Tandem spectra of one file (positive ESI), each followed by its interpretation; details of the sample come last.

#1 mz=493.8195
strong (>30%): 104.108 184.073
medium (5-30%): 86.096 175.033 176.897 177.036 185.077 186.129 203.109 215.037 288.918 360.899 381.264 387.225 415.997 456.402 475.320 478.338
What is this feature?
Small ions: 104.108 C5H14NO+, 86.096 C5H12N+. Observed at 386 s.

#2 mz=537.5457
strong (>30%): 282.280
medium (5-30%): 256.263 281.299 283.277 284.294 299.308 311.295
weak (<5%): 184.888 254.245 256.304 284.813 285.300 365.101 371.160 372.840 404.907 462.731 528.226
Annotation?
Formula candidates: C33H69N4O+ (score 0.10, explains 53%). Observed at 521 s.

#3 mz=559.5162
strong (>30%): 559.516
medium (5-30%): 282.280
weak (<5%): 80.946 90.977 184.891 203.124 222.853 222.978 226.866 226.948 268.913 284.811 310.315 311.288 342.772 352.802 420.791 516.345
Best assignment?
Best ion formula, uncertain: C34H68N2NaO2+. This ion alone may not settle the call. Observed at 530 s.

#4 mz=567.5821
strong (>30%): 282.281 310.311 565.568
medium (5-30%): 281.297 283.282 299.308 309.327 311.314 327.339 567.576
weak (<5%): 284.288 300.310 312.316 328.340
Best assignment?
Formula candidates: C36H75N2O2+ (score 0.89, explains 72%). If right, neutral C36H74N2O2, [M+H]+. Observed at 542 s.

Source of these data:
Organism: Homo sapiens
MS platform: impact
This injection: method: C18 reverse phase, ESI positive, Maxis Impact HD; material: feces; extract: ethanol-water (9:1); clinical group: healthy; time: day 6
Title: Malawi Legume Study
